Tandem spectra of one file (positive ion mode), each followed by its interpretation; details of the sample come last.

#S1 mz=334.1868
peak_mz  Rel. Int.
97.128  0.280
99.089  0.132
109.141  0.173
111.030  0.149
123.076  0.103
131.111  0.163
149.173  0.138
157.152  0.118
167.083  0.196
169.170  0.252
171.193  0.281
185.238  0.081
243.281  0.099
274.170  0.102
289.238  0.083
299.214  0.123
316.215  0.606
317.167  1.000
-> Best ion formula, uncertain: C15H28NO7+. A better scan would help confirm this. RT = 3.8 min

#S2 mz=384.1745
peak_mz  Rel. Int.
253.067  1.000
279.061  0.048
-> Likely Quetiapine, OCCOCCN1CCN(C2=Nc3ccccc3Sc3ccccc32)CC1 (C21H25N3O2S, [M+H]+). Likely class: Benzothiazepines. A better scan would help confirm this. Estimated probability 0.86. RT = 3.8 min.
Ranked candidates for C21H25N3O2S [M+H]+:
- Quetiapine, OCCOCCN1CCN(C2=Nc3ccccc3Sc3ccccc32)CC1 86%
- none of these 14%
Fragment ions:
- 253.067 C16H13OS+ (C5H13N3O lost)

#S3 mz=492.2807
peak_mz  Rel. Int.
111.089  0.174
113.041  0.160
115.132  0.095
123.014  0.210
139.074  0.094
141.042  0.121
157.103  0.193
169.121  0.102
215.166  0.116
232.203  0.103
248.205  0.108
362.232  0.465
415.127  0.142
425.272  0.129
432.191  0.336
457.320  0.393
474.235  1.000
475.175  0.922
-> Composition C23H42NO10+; not identified further. A better scan would help confirm this. RT = 3.9 min

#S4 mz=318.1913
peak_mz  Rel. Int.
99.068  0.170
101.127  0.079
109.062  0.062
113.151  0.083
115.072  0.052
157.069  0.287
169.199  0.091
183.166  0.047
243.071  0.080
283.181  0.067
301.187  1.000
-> Composition C15H28NO6+; not identified further. A better scan would help confirm this. RT = 3.9 min

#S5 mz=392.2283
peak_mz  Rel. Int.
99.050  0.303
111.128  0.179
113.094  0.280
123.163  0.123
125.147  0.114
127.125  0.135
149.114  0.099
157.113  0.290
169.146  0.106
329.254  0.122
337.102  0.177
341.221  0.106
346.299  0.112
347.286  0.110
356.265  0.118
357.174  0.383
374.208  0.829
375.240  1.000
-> Best ion formula, uncertain: C18H34NO8+. A better scan would help confirm this. Some main peaks are unassigned, so the spectrum may be mixed. RT = 3.9 min

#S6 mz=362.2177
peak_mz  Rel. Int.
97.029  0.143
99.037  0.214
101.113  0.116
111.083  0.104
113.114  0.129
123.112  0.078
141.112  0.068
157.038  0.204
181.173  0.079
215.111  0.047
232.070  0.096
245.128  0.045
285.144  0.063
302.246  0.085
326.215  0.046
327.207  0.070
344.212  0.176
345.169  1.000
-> Composition C17H32NO7+; not identified further. A better scan would help confirm this. Some main peaks are unassigned, so the spectrum may be mixed. RT = 3.9 min

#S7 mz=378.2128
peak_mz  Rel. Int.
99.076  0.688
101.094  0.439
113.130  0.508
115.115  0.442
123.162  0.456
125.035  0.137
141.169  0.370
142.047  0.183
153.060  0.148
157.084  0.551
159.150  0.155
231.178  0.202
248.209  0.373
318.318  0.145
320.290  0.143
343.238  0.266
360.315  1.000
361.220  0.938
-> Unassigned. RT = 3.9 min

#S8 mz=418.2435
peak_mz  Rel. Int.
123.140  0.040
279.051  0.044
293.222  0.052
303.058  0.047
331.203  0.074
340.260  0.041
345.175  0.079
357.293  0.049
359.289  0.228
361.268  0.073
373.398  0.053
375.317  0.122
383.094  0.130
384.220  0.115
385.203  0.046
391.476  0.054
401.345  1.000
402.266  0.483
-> Composition C20H36NO8+; not identified further. A better scan would help confirm this. Some main peaks are unassigned, so the spectrum may be mixed. RT = 4.0 min

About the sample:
Instrument: LTQ Velos ETD
Method: LC-MS/MS lipidomics positive mode
Run type: pooled QC
Dataset: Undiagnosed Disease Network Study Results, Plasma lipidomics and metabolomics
